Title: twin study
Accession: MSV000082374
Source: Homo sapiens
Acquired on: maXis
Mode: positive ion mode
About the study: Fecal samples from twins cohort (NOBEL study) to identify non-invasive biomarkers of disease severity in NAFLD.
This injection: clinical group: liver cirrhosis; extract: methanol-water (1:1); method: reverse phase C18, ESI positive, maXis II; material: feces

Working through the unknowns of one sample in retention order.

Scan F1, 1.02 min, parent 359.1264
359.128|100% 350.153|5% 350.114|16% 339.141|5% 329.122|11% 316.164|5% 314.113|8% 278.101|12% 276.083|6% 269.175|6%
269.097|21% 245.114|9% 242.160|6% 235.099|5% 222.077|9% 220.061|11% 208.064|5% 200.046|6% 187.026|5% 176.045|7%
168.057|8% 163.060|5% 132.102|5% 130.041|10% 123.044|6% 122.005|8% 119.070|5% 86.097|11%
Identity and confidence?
Small ions: 163.060 C7H7N4O+, 119.070 C5H11O3+.

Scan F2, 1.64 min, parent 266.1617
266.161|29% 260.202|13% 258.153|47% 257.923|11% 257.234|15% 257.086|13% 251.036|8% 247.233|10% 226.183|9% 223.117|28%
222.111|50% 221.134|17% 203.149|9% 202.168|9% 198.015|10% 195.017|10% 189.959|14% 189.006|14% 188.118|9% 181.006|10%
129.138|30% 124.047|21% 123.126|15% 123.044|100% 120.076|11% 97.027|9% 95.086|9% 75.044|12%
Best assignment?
Small ions: 129.138 C7H17N2+, 75.044 C3H7O2+.

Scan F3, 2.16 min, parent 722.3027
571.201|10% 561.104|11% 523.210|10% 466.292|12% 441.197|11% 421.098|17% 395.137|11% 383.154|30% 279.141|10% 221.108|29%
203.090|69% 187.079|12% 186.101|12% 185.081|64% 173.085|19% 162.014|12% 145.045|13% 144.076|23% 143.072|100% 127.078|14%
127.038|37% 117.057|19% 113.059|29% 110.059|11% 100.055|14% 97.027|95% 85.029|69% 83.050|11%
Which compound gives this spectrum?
Small ions: 113.059 C6H9O2+, 110.059 C6H8NO+.

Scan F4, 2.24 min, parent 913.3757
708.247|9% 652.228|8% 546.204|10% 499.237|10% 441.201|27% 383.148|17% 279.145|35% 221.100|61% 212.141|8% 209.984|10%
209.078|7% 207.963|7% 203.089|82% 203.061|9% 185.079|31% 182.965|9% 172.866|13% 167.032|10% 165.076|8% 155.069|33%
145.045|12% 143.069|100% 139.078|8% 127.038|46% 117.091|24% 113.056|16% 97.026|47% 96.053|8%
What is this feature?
Small ions: 165.076 C7H9N4O+, 117.091 C6H13O2+.

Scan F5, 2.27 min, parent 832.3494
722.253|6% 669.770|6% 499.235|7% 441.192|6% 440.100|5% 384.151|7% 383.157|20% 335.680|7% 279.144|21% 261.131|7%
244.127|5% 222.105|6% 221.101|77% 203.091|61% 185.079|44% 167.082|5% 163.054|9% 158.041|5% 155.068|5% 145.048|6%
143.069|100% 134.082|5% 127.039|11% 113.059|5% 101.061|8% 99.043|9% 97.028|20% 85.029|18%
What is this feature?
Small ions: 163.054 C13H7+, 143.069 C7H11O3+, 127.039 C6H7O3+, 113.059 C6H9O2+, 97.028 C5H5O2+.

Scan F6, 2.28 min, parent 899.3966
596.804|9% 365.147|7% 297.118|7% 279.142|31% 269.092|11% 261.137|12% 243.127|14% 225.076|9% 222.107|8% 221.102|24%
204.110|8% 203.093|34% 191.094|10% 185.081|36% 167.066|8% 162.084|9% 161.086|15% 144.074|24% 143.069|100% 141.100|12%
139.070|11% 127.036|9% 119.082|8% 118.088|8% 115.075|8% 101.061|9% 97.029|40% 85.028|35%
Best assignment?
Small ions: 143.069 C7H11O3+, 115.075 C6H11O2+, 85.028 C4H5O2+.

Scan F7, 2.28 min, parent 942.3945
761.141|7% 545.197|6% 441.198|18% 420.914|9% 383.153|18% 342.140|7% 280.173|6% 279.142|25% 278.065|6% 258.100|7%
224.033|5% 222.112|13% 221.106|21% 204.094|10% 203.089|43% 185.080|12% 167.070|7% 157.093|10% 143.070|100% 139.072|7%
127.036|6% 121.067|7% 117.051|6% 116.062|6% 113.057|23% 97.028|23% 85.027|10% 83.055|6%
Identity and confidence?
Small ions: 143.070 C7H11O3+, 97.028 C5H5O2+.

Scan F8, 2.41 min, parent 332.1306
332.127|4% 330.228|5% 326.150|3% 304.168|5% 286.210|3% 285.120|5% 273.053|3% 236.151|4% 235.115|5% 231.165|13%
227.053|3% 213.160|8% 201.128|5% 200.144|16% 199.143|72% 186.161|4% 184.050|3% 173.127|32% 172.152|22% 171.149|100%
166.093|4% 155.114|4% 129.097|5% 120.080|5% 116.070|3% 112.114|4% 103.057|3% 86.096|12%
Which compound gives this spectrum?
Small ions: 120.080 C8H10N+, 86.096 C5H12N+.

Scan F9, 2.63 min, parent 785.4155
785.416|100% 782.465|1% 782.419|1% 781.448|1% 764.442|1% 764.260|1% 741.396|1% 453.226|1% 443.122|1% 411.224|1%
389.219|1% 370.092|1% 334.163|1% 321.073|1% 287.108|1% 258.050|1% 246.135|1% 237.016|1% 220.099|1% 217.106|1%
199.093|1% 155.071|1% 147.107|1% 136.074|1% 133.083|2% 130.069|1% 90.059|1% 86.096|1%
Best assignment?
Small ions: 86.096 C5H12N+. Possible markers: 86.096 (leucine or isoleucine immonium).

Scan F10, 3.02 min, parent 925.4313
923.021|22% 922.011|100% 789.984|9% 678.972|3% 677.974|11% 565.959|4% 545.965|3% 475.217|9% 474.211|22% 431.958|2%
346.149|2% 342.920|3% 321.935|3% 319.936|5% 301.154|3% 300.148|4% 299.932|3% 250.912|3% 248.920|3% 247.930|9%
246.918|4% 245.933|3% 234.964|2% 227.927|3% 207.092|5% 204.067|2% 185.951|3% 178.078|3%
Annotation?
Best ion formula, uncertain: C48H58N10NaO8+. This ion alone may not settle the call. Much of the strong signal is not assigned to this ion.

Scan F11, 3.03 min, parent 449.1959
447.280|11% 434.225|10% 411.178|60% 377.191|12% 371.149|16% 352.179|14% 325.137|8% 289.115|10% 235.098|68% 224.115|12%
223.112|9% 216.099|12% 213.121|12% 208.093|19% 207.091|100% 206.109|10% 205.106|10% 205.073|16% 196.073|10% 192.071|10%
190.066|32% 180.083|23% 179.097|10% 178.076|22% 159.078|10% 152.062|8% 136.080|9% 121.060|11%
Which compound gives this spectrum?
Neutral losses: C6H6 to 371.149.

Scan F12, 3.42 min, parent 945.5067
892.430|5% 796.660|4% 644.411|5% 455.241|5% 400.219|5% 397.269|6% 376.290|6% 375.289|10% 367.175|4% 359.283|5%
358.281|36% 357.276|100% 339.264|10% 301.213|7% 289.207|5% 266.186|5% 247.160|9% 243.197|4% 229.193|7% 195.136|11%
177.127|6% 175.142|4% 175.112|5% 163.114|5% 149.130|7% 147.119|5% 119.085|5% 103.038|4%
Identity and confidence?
The ion is C48H81O14S2+. This scan alone may not settle the call.

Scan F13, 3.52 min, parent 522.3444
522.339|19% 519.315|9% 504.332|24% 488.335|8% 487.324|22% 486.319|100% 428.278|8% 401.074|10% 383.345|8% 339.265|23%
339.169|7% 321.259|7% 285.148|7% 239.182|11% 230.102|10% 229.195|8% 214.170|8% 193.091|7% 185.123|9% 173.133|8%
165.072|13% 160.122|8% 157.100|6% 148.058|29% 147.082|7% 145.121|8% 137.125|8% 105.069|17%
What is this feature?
Neutral losses: H2O to 504.332. Small ions: 145.121 C8H17O2+, 105.069 C8H9+.

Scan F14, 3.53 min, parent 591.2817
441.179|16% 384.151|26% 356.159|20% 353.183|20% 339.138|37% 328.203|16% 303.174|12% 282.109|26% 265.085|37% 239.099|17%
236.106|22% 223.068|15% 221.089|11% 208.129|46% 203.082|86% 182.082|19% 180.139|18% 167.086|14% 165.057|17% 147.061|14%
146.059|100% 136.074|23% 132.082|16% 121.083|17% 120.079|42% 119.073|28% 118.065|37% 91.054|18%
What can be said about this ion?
Small ions: 118.065 C8H8N+, 91.054 C7H7+. Possible markers: 91.054 (benzyl or tropylium).

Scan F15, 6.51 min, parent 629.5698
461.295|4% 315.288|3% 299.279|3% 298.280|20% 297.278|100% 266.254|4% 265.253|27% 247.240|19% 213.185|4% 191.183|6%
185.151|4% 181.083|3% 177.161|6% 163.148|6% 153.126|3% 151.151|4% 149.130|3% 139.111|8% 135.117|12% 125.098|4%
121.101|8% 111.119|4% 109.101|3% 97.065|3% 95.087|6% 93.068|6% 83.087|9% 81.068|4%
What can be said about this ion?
The ion is C38H77O6+. This scan alone may not settle the call.
Peak assignments: m/z 121.101 C9H13+ | m/z 139.111 C9H15O+ | m/z 163.148 C12H19+ | m/z 247.240 C18H31+ | m/z 297.278 C19H37O2+

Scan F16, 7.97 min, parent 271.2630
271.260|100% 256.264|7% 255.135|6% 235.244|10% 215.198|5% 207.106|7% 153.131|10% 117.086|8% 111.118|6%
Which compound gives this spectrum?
The ion is C17H35O2+. This scan alone may not settle the call.
